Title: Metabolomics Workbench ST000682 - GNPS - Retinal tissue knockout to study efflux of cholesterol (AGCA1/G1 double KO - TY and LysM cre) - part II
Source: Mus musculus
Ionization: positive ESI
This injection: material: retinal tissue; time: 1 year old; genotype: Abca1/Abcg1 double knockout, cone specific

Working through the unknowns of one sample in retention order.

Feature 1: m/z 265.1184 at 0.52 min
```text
133.0657 ... 217 C9H9O+
135.0818 ... 249
149.0267 ... 63
158.0086 ... 65
163.0751 ... 1000 C10H11O2+
177.0460 ... 70
181.0263 ... 58
198.9821 ... 78
205.1544 ... 62
239.1276 ... 117
241.1432 ... 85
241.1787 ... 188
247.1676 ... 71
265.1186 ... 78 precursor
```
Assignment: C13H17N2O4+; most likely C13H16N2O4 as [M+H]+. No structure assigned. Confidence 0.79.

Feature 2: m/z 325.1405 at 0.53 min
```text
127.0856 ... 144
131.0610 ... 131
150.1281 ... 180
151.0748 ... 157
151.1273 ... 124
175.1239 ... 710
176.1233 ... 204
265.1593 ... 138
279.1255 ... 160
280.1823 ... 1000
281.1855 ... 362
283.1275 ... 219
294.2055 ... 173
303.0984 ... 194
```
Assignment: Low-mass fragments fit 150.1281 C10H16N+.

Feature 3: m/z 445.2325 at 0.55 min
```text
59.0626 ... 126
121.0659 ... 29
147.0647 ... 20
267.1241 ... 116 C14H19O5+
281.1012 ... 20
369.1694 ... 27
387.1819 ... 1000 C22H27O6+ (C2H6N2 lost)
404.2079 ... 170 C22H30NO6+ (C2H3N lost)
445.2340 ... 280 precursor
```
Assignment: Best ion formula, uncertain: C24H33N2O6+. This ion alone may not settle the call. Confidence 0.82.

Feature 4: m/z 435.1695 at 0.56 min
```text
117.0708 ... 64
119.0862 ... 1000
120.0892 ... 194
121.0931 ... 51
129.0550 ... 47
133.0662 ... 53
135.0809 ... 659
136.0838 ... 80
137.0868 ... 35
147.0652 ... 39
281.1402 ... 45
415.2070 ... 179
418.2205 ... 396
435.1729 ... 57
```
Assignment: Low-mass fragments fit 135.0809 C9H11O+, 119.0862 C9H11+, 117.0708 C9H9+.

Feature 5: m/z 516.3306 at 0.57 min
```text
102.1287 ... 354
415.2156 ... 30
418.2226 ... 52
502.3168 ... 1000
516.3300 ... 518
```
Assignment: Ranked ion formulas (unconfirmed): C23H51NO9P+, score 0.12.

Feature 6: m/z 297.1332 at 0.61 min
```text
133.0648 ... 741 C9H9O+
149.0228 ... 1000 C8H5O3+
150.0264 ... 92
151.0726 ... 32
205.0868 ... 136 C12H13O3+ (C3H8O3 lost)
219.0560 ... 32
249.2223 ... 26
277.2130 ... 71
279.1196 ... 33
279.1577 ... 96
295.1172 ... 80
295.1844 ... 33
295.2199 ... 25
297.1365 ... 105 precursor
```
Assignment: C15H21O6+; most likely C15H20O6 as [M+H]+. No structure assigned. Confidence 0.89.

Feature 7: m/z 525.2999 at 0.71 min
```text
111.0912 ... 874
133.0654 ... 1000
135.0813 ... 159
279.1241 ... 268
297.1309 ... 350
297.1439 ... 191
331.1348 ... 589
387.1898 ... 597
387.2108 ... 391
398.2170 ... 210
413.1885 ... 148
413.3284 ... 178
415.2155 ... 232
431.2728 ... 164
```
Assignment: Low-mass fragments fit 135.0813 C9H11O+, 111.0912 C6H11N2+.

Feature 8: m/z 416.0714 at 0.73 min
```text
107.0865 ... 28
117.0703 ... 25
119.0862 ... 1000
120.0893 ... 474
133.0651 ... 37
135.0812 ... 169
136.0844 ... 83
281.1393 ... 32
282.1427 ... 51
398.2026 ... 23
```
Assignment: Low-mass fragments fit 135.0812 C9H11O+, 119.0862 C9H11+. Ranked ion formulas (unconfirmed): C16H16F2N3O6S+, score 0.16.
